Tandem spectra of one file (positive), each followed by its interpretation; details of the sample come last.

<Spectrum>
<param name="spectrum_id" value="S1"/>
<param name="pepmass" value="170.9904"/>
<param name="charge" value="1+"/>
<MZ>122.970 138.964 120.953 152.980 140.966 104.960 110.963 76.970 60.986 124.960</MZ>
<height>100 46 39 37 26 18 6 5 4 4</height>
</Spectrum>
Likely inorganic or metal-containing ion. Estimated probability 0.80. RT 24.0 min.

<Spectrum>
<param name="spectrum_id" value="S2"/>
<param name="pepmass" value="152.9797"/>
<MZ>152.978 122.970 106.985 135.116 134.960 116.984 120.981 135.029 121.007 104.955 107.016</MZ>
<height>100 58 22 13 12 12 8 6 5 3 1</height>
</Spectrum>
Likely inorganic or metal-containing ion. This scan alone may not settle the call. Estimated probability 0.69. RT 24.1 min.

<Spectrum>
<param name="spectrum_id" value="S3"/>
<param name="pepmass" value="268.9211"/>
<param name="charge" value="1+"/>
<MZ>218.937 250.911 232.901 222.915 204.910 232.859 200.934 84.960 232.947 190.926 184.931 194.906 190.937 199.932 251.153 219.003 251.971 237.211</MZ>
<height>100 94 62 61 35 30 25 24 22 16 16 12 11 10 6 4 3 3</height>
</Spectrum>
Losses from the precursor: H2O to 250.911, CH2O2 to 222.915. RT 24.1 min.

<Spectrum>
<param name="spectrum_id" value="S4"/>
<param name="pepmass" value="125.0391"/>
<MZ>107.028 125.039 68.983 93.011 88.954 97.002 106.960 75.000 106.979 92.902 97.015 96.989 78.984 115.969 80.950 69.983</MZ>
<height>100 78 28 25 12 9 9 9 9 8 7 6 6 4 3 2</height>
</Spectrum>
Reads as aluminium adduct ion (AlC2H10O4+). Estimated probability 0.56. RT 24.1 min.

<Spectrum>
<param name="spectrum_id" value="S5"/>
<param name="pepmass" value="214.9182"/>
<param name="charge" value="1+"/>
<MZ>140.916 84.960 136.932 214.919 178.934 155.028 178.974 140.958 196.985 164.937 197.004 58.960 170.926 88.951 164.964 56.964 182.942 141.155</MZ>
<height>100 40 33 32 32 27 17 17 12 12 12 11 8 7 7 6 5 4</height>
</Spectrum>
Likely inorganic or metal-containing ion. Estimated probability 0.80. RT 24.1 min.

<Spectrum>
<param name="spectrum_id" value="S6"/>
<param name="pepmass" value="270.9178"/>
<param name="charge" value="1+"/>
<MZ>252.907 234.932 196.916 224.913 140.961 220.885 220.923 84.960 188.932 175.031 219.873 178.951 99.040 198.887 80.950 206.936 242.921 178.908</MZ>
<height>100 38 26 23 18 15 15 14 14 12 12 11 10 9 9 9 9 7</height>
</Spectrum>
Likely inorganic or metal-containing ion. This scan alone may not settle the call. Estimated probability 0.73. RT 24.2 min.

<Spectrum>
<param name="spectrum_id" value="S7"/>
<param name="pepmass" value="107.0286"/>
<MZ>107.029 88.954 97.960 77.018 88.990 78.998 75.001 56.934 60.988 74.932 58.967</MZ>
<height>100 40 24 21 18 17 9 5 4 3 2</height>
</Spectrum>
Losses from the precursor: CH2O to 77.018, CH4O to 75.001. RT 24.2 min.

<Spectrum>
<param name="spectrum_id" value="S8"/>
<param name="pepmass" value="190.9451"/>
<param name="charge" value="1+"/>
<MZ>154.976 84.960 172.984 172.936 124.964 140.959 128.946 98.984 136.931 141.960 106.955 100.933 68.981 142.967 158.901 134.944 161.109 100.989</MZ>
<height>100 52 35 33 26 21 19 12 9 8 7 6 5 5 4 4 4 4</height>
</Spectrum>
Likely inorganic or metal-containing ion. Estimated probability 0.80. RT 24.3 min.

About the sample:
Organism: Mus musculus
MS platform: 6545 Q-TOF LC/MS
This injection: health: healthy; extract: chloroform-methanol-water (1:3:1); latitude and longitude as deposited: 40.00 N, 83.02 W; material: bronchoalveolar lavage fluid; treatment: untreated
Study: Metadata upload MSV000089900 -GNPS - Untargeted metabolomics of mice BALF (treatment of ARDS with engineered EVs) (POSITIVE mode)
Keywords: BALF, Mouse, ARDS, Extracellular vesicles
